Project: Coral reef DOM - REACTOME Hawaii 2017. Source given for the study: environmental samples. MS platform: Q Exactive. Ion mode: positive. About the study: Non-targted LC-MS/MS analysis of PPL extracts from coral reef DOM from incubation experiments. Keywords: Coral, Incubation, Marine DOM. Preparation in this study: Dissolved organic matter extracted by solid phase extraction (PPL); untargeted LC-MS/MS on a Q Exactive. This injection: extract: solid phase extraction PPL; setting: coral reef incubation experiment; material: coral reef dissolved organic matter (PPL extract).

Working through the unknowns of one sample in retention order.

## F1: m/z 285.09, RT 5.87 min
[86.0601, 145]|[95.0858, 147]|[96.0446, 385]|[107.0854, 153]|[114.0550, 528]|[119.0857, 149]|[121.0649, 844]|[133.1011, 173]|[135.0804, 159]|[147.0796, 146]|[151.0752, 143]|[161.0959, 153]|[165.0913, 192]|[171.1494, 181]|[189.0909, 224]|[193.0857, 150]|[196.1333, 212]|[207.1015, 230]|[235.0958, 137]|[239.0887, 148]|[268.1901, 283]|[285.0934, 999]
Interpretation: By mass alone: 135.0804 C9H11O+, 133.1011 C10H13+, 121.0649 C8H9O+, 119.0857 C9H11+, 114.0550 C5H8NO2+, 107.0854 C8H11+, 96.0446 C5H6NO+, 95.0858 C7H11+, 86.0601 C4H8NO+. No formula scored well. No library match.

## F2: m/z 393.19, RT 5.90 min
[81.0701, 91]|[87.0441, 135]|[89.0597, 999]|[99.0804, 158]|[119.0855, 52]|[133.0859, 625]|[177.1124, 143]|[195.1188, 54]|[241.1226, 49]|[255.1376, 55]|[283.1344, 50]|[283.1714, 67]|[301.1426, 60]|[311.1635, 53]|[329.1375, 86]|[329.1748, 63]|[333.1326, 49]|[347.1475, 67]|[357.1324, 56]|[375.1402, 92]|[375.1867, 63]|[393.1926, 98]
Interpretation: By mass alone: 133.0859 C6H13O3+, 119.0855 C9H11+, 99.0804 C6H11O+, 89.0597 C4H9O2+, 87.0441 C4H7O2+, 81.0701 C6H9+. Commonly read as 133.0859 (polyethylene glycol unit), 89.0597 (polyethylene glycol unit), though other structures fit. No formula scored well. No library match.

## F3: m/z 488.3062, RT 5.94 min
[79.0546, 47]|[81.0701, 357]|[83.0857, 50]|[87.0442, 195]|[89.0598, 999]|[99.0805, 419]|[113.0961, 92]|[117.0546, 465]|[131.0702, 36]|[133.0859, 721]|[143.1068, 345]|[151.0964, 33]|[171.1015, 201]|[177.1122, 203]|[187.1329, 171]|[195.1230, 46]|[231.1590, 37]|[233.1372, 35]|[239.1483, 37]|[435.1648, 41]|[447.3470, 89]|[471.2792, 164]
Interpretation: By mass alone: 171.1015 C9H15O3+, 143.1068 C8H15O2+, 133.0859 C6H13O3+, 117.0546 C5H9O3+, 113.0961 C7H13O+, 99.0805 C6H11O+, 89.0598 C4H9O2+, 87.0442 C4H7O2+, 81.0701 C6H9+. Commonly read as 133.0859 (polyethylene glycol unit), 89.0598 (polyethylene glycol unit), though other structures fit. No formula scored well. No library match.

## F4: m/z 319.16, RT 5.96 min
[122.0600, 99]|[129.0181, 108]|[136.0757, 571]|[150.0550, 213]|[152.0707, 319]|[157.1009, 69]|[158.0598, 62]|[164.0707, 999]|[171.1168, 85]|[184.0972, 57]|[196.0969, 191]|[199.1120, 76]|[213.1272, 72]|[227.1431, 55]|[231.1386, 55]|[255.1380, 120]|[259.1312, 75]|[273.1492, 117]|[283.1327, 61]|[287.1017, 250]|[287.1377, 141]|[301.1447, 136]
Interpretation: By mass alone: 152.0707 C8H10NO2+, 136.0757 C8H10NO+, 122.0600 C7H8NO+. Commonly read as 136.0757 (tyrosine immonium), though other structures fit. No formula scored well. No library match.

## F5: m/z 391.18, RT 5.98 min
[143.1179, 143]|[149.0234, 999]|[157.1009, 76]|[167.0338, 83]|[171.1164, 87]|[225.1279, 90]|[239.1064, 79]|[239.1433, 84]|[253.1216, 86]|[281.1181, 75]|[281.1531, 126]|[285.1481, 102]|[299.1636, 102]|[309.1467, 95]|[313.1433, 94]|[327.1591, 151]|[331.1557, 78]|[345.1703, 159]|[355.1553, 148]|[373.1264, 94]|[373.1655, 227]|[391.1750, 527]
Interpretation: By mass alone: 171.1164 C13H15+, 157.1009 C12H13+, 143.1179 C7H15N2O+. No formula scored well. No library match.

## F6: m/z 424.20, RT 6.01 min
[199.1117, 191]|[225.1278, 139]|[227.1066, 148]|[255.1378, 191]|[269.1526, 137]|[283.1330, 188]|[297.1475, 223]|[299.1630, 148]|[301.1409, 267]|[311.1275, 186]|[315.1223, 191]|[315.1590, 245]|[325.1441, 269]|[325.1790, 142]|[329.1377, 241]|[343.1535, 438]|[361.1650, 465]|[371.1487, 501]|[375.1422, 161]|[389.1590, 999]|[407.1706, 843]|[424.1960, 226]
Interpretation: No formula scored well. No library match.

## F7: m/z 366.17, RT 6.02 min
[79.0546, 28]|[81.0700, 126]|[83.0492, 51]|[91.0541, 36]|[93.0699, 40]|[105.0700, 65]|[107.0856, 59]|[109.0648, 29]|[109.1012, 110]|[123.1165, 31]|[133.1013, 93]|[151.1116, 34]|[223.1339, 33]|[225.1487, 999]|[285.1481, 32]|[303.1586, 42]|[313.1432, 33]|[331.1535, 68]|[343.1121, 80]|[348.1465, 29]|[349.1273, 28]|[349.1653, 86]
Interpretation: By mass alone: 133.1013 C10H13+, 109.1012 C8H13+, 107.0856 C8H11+, 105.0700 C8H9+, 83.0492 C5H7O+, 81.0700 C6H9+. No formula scored well. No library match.

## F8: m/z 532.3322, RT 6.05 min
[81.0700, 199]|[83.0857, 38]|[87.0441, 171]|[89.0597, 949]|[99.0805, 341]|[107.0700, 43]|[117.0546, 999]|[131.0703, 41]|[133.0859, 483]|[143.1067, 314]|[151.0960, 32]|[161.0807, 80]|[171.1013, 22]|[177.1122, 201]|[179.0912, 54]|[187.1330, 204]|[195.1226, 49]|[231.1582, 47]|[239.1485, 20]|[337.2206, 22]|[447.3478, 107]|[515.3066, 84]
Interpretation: By mass alone: 143.1067 C8H15O2+, 133.0859 C6H13O3+, 117.0546 C5H9O3+, 99.0805 C6H11O+, 89.0597 C4H9O2+, 87.0441 C4H7O2+, 81.0700 C6H9+. Commonly read as 133.0859 (polyethylene glycol unit), 89.0597 (polyethylene glycol unit), though other structures fit. No formula scored well. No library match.
